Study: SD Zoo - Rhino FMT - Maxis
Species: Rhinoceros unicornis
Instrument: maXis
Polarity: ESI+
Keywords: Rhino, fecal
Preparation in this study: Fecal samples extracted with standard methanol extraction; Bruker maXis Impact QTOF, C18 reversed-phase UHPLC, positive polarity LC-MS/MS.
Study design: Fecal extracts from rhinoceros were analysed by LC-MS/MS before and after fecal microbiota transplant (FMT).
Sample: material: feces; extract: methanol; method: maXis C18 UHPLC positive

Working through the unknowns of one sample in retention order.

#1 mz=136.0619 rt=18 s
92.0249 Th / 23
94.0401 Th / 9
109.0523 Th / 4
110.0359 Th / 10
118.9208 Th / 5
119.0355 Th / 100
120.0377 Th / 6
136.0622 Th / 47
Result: Tentative composition C5H6N5+. This spectrum alone may not be enough to confirm it.
Peak formulas, by exact mass: 92.0249: C4H2N3+ (CH4N2 lost) | 94.0401: C4H4N3+ (CH2N2 lost) | 119.0355: C5H3N4+ (NH3 lost) | 136.0622: precursor

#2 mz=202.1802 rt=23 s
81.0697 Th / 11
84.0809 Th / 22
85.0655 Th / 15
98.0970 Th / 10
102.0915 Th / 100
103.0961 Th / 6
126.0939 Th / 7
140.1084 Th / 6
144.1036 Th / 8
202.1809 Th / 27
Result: [M+H]+ of C11H23NO2, probably 4-Hydroxy-1-(2-hydroxyethyl)-2,2,6,6-tetramethylpiperidine, CC1(C)CC(O)CC(C)(C)N1CCO. Likely class: Piperidines.
Possible structures for C11H23NO2 [M+H]+ (probability): 75% 4-Hydroxy-1-(2-hydroxyethyl)-2,2,6,6-tetramethylpiperidine, CC1(C)CC(O)CC(C)(C)N1CCO | 3% 1-hydroxy-2,2,6-trimethyl-6-propylpiperidin-4-ol, CCCC1(C)CC(O)CC(C)(C)N1O | 22% not listed
Peak formulas, by exact mass: 81.0697: C6H9+ | 84.0809: C5H10N+ tetrahydropyridinium (piperidine type) | 85.0655: C5H9O+ | 98.0970: C6H12N+ | 102.0915: C5H12NO+ | 202.1809: precursor

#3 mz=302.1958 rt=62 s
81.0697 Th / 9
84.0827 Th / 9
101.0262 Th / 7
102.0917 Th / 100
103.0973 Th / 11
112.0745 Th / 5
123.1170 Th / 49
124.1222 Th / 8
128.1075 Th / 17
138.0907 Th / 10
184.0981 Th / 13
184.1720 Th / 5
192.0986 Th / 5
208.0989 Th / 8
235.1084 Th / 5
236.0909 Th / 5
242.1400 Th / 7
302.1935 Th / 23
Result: Tentatively CC1(C)CC(OC(=O)CCC(=O)O)CC(C)(C)N1CCO (C15H27NO5, [M+H]+).
Possible structures for C15H27NO5 [M+H]+ (probability): 62% CC1(C)CC(OC(=O)CCC(=O)O)CC(C)(C)N1CCO | 5% CC1(C)CC(O)CC(C)(C)N1CCOC(=O)CCC(=O)O | 4% CCON1C(C)(C)CC(OC(=O)CCC(=O)O)CC1(C)C | 3% CC(O)N1C(C)(C)CC(OC(=O)CCC(=O)O)CC1(C)C | 26% not listed
Peak formulas, by exact mass: 81.0697: C6H9+ | 102.0917: C5H12NO+ | 123.1170: C9H15+ | 128.1075: C7H14NO+ | 138.0907: C8H12NO+ | 242.1400: C12H20NO4+ (C3H8O lost) | 302.1935: precursor

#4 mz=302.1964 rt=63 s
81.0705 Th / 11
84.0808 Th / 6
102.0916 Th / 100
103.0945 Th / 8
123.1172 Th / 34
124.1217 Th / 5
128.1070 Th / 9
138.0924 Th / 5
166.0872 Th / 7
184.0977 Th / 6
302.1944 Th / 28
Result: Tentatively CC1(C)CC(OC(=O)CCC(=O)O)CC(C)(C)N1CCO (C15H27NO5, [M+H]+).
Possible structures for C15H27NO5 [M+H]+ (probability): 64% CC1(C)CC(OC(=O)CCC(=O)O)CC(C)(C)N1CCO | 5% CC1(C)CC(O)CC(C)(C)N1CCOC(=O)CCC(=O)O | 4% CCON1C(C)(C)CC(OC(=O)CCC(=O)O)CC1(C)C | 3% CC(O)N1C(C)(C)CC(OC(=O)CCC(=O)O)CC1(C)C | 24% not listed
Peak formulas, by exact mass: 81.0705: C6H9+ | 84.0808: C5H10N+ | 102.0916: C5H12NO+ | 123.1172: C9H15+ | 128.1070: C7H14NO+ | 138.0924: C8H12NO+ | 166.0872: C9H12NO2+ | 184.0977: C9H14NO3+ | 302.1944: precursor

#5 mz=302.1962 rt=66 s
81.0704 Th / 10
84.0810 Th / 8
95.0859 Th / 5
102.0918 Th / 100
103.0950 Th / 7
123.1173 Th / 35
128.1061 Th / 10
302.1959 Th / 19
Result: Tentatively CC1(C)CC(OC(=O)CCC(=O)O)CC(C)(C)N1CCO (C15H27NO5, [M+H]+).
Possible structures for C15H27NO5 [M+H]+ (probability): 66% CC1(C)CC(OC(=O)CCC(=O)O)CC(C)(C)N1CCO | 5% CC1(C)CC(O)CC(C)(C)N1CCOC(=O)CCC(=O)O | 4% CCON1C(C)(C)CC(OC(=O)CCC(=O)O)CC1(C)C | 3% CC(O)N1C(C)(C)CC(OC(=O)CCC(=O)O)CC1(C)C | 22% not listed
Peak formulas, by exact mass: 81.0704: C6H9+ | 84.0810: C5H10N+ | 95.0859: C7H11+ | 102.0918: C5H12NO+ | 123.1173: C9H15+ | 302.1959: precursor

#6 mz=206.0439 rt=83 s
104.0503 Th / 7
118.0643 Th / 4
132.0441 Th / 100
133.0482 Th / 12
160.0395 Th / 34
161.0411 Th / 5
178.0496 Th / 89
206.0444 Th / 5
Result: [M+H]+ of C10H7NO4, probably xanthurenic acid, O=C(O)c1cc(O)c2cccc(O)c2n1. Likely class: Quinolines and derivatives.
Possible structures for C10H7NO4 [M+H]+ (probability): 75% xanthurenic acid, O=C(O)c1cc(O)c2cccc(O)c2n1 | 25% not listed
Peak formulas, by exact mass: 104.0503: C7H6N+ | 118.0643: C8H8N+ (C2O4 lost) | 132.0441: C8H6NO+ (C2H2O3 lost) | 160.0395: C9H6NO2+ (CH2O2 lost) | 178.0496: C9H8NO3+ (CO lost) | 206.0444: precursor

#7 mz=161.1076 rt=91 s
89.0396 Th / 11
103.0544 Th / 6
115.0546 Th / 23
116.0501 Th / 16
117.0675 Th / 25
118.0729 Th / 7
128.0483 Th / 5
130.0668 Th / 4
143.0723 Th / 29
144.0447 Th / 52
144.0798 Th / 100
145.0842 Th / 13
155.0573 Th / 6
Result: Composition C10H13N2+; not identified further. Another ion of the same compound would help confirm this.

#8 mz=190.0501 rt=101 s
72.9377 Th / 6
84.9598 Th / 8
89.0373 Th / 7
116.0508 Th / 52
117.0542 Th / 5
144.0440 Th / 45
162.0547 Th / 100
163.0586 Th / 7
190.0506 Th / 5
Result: [M+H]+ of C10H7NO3, probably Kynurenic acid, O=C(O)c1cc(=O)c2ccccc2[nH]1. A better scan would help confirm this.
Possible structures for C10H7NO3 [M+H]+ (probability): 83% Kynurenic acid, O=C(O)c1cc(=O)c2ccccc2[nH]1 | 17% not listed
Peak formulas, by exact mass: 144.0440: C9H6NO+ (CH2O2 lost) | 162.0547: C9H8NO2+ (CO lost) | 190.0506: precursor

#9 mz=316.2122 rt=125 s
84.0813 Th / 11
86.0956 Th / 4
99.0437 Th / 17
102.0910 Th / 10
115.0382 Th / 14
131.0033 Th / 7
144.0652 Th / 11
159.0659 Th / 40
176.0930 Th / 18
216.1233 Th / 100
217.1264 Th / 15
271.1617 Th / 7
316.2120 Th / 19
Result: Tentatively COC(=O)CCC(=O)OCCN1C(C)(C)CC(O)CC1(C)C (C16H29NO5, [M+H]+).
Possible structures for C16H29NO5 [M+H]+ (probability): 63% COC(=O)CCC(=O)OCCN1C(C)(C)CC(O)CC1(C)C | 6% C=C(CC(=O)OC)OOCCN1C(C)(C)CC(O)CC1(C)C | 3% COC(=O)CCC(=O)OCCN1C(C)(C)CCC(O)C1(C)C | 28% not listed
Peak formulas, by exact mass: 84.0813: C5H10N+ | 86.0956: C5H12N+ | 99.0437: C5H7O2+ | 102.0910: C5H12NO+ | 115.0382: C5H7O3+ | 144.0652: C6H10NO3+ | 159.0659: C7H11O4+ | 216.1233: C10H18NO4+ | 316.2120: precursor

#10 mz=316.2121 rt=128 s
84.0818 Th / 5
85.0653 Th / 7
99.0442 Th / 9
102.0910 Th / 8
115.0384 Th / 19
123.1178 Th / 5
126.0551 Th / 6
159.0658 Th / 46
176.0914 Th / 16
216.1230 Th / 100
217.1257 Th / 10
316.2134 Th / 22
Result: Tentatively COC(=O)CCC(=O)OCCN1C(C)(C)CC(O)CC1(C)C (C16H29NO5, [M+H]+).
Possible structures for C16H29NO5 [M+H]+ (probability): 64% COC(=O)CCC(=O)OCCN1C(C)(C)CC(O)CC1(C)C | 6% C=C(CC(=O)OC)OOCCN1C(C)(C)CC(O)CC1(C)C | 3% COC(=O)CCC(=O)OCCN1C(C)(C)CCC(O)C1(C)C | 27% not listed
Peak formulas, by exact mass: 84.0818: C5H10N+ | 85.0653: C5H9O+ | 99.0442: C5H7O2+ | 102.0910: C5H12NO+ | 115.0384: C5H7O3+ | 123.1178: C9H15+ | 126.0551: C6H8NO2+ | 159.0658: C7H11O4+ | 176.0914: C7H14NO4+ | 216.1230: C10H18NO4+ | 316.2134: precursor

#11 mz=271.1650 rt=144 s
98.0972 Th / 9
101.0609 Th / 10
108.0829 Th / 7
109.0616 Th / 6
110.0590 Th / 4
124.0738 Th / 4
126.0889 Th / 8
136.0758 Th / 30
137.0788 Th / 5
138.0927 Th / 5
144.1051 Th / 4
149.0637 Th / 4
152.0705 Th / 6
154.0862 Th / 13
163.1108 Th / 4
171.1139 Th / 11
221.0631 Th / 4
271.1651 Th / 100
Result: Tentative composition C13H23N2O4+. A better scan would help confirm this.
Peak formulas, by exact mass: 98.0972: C6H12N+ | 109.0616: C2H9N2O3+ | 136.0758: C8H10NO+ | 152.0705: C8H10NO2+ | 154.0862: C8H12NO2+ | 171.1139: C8H15N2O2+ | 271.1651: precursor

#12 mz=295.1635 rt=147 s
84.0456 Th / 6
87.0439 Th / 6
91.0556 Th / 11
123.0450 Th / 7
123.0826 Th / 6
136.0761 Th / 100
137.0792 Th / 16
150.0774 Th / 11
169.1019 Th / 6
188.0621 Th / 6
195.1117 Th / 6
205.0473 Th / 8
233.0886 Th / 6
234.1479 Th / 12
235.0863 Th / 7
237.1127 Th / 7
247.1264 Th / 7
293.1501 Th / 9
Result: Low-mass fragments fit 150.0774 C6H8N5+, 87.0439 C4H7O2+.

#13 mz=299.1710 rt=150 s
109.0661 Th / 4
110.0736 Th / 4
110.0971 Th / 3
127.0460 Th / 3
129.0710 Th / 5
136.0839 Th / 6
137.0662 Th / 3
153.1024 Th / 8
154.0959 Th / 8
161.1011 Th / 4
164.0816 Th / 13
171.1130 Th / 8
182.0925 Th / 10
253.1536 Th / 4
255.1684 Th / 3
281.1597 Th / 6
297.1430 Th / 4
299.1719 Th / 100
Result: Losses from the precursor: H2O to 281.1597. Low-mass fragments fit 171.1130 C8H15N2O2+, 164.0816 C8H10N3O+, 153.1024 C8H13N2O+, 110.0971 C7H12N+.

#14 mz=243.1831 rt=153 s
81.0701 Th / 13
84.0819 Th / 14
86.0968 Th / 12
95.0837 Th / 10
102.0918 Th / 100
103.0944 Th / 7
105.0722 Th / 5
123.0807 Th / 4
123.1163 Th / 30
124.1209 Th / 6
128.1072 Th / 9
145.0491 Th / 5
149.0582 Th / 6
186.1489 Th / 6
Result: Low-mass fragments fit 128.1072 C7H14NO+, 102.0918 C5H12NO+, 86.0968 C5H12N+, 81.0701 C6H9+.

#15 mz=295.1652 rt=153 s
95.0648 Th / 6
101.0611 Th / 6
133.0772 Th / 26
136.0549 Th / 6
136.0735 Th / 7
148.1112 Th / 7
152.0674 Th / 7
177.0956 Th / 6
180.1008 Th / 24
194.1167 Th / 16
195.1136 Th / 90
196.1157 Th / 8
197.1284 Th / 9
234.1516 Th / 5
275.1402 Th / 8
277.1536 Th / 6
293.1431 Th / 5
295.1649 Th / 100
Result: Likely formula C15H22N2O4 ([M+H]+, ion C15H23N2O4+).
Peak formulas, by exact mass: 133.0772: C8H9N2+ | 195.1136: C10H15N2O2+ | 197.1284: C10H17N2O2+ (C5H6O2 lost) | 295.1649: precursor

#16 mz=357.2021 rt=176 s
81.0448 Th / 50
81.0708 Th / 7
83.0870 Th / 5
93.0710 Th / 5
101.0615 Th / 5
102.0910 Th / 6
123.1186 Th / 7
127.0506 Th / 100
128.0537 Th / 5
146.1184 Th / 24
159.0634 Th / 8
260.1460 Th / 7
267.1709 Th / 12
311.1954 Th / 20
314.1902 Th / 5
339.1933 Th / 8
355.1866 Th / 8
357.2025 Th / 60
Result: Tentative composition C17H29N2O6+.
Peak formulas, by exact mass: 81.0448: C4H5N2+ | 81.0708: C6H9+ | 93.0710: C7H9+ | 102.0910: C5H12NO+ | 127.0506: C5H7N2O2+ | 146.1184: C7H16NO2+ | 267.1709: C14H23N2O3+ (C3H6O3 lost) | 357.2025: precursor

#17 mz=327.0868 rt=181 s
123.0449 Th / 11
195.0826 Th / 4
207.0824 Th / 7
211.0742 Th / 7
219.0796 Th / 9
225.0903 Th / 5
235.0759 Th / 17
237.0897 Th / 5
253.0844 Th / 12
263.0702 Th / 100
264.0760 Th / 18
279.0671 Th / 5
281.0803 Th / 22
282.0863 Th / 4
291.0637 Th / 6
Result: Likely formula C18H14O6 ([M+H]+, ion C18H15O6+). A better scan would help confirm this.
Peak formulas, by exact mass: 123.0449: C7H7O2+ | 235.0759: C16H11O2+ (C2H4O4 lost) | 263.0702: C17H11O3+ (CH2O2 + H2O lost) | 281.0803: C17H13O4+ (CH2O2 lost)

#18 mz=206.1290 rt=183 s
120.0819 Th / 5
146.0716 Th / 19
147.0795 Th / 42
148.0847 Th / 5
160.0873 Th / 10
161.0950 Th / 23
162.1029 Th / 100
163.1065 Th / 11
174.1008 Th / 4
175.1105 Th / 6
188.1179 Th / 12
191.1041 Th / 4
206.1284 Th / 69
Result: Tentatively 2-(2-amino-5,6-dimethylbenzimidazol-1-yl)ethanol, Cc1cc2nc(N)n(CCO)c2cc1C (C11H15N3O, [M+H]+).
Possible structures for C11H15N3O [M+H]+ (probability): 68% 2-(2-amino-5,6-dimethylbenzimidazol-1-yl)ethanol, Cc1cc2nc(N)n(CCO)c2cc1C | 32% not listed
Peak formulas, by exact mass: 120.0819: C8H10N+ (C3H6N2O lost) | 146.0716: C8H8N3+ (C3H8O lost) | 147.0795: C8H9N3+• | 160.0873: C9H10N3+ (C2H6O lost) | 161.0950: C9H11N3+• | 162.1029: C9H12N3+ (C2H4O lost) | 188.1179: C11H14N3+ (H2O lost) | 206.1284: precursor

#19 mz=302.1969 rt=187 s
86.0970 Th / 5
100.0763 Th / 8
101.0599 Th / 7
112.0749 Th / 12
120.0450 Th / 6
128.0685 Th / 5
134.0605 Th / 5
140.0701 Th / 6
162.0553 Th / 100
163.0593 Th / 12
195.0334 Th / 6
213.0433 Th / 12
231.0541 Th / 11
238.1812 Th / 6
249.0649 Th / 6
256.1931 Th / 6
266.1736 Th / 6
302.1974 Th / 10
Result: Likely formula C15H27NO5 ([M+H]+, ion C15H28NO5+). A better scan would help confirm this.
Peak formulas, by exact mass: 86.0970: C5H12N+ | 100.0763: C5H10NO+ | 101.0599: C5H9O2+ | 112.0749: C6H10NO+ | 120.0450: C7H6NO+ | 134.0605: C8H8NO+ | 140.0701: C7H10NO2+ | 162.0553: C9H8NO2+ | 238.1812: C14H24NO2+ (CH2O2 + H2O lost) | 302.1974: precursor

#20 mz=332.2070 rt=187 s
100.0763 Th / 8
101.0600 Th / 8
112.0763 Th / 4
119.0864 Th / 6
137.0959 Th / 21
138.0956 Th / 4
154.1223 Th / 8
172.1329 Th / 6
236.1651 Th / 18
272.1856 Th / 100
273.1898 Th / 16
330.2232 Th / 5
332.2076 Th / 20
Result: Likely formula C16H29NO6 ([M+H]+, ion C16H30NO6+).
Peak formulas, by exact mass: 100.0763: C5H10NO+ | 101.0600: C5H9O2+ | 112.0763: C6H10NO+ | 119.0864: C9H11+ | 137.0959: C9H13O+ | 154.1223: C9H16NO+ | 172.1329: C9H18NO2+ | 236.1651: C14H22NO2+ (C2H8O4 lost) | 272.1856: C14H26NO4+ (C2H4O2 lost) | 332.2076: precursor

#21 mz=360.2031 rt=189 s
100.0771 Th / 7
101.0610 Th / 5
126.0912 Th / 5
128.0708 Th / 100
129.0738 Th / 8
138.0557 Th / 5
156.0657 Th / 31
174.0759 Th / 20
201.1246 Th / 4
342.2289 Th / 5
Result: Likely formula C17H29NO7 ([M+H]+, ion C17H30NO7+). Likely class: Carboxylic acids and derivatives.
Peak formulas, by exact mass: 126.0912: C7H12NO+ | 128.0708: C6H10NO2+ | 138.0557: C7H8NO2+ | 156.0657: C7H10NO3+ | 174.0759: C7H12NO4+

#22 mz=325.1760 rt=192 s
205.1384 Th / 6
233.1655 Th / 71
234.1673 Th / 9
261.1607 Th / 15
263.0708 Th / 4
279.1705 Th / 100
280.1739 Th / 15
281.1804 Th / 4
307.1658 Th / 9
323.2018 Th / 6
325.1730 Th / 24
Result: Likely formula C16H24N2O5 ([M+H]+, ion C16H25N2O5+).
Peak formulas, by exact mass: 233.1655: C14H21N2O+ (C2H4O4 lost) | 261.1607: C15H21N2O2+ (CH2O2 + H2O lost) | 279.1705: C15H23N2O3+ (CH2O2 lost) | 307.1658: C16H23N2O4+ (H2O lost) | 325.1730: precursor

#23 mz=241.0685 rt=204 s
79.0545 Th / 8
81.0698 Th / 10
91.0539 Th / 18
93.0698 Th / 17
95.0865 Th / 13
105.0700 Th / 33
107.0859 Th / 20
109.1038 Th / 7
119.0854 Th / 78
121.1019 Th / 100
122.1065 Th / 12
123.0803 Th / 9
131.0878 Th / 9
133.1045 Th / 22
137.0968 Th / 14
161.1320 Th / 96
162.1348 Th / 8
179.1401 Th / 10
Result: Low-mass fragments fit 91.0539 C7H7+, 81.0698 C6H9+, 79.0545 C6H7+. Possible markers: 91.0539 (benzyl or tropylium).

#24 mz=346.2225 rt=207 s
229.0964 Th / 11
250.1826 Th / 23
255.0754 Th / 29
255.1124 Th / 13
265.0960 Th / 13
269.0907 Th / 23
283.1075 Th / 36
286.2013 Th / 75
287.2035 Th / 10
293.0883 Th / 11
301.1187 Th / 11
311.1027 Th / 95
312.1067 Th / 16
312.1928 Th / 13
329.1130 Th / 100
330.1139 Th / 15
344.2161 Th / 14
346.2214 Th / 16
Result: Tentative composition C17H32NO6+. A better scan would help confirm this. Much of the strong signal is not assigned to this ion.

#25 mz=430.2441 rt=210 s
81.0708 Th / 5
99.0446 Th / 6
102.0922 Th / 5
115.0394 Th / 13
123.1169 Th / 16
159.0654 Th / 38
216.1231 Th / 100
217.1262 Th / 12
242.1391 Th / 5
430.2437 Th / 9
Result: [M+H]+ of C21H35NO8, probably COC(=O)CCC(=O)OCCN1C(C)(C)CC(OC(=O)CCC(=O)OC)CC1(C)C. Likely class: Carboxylic acids and derivatives.
Possible structures for C21H35NO8 [M+H]+ (probability): 78% COC(=O)CCC(=O)OCCN1C(C)(C)CC(OC(=O)CCC(=O)OC)CC1(C)C | 22% not listed
Peak formulas, by exact mass: 81.0708: C6H9+ | 99.0446: C5H7O2+ | 102.0922: C5H12NO+ | 115.0394: C5H7O3+ from *C(=O)CCC(=O)OC | 123.1169: C9H15+ | 159.0654: C7H11O4+ from *CCOC(=O)CCC(=O)OC | 216.1231: C10H18NO4+ | 242.1391: C12H20NO4+ | 430.2437: precursor
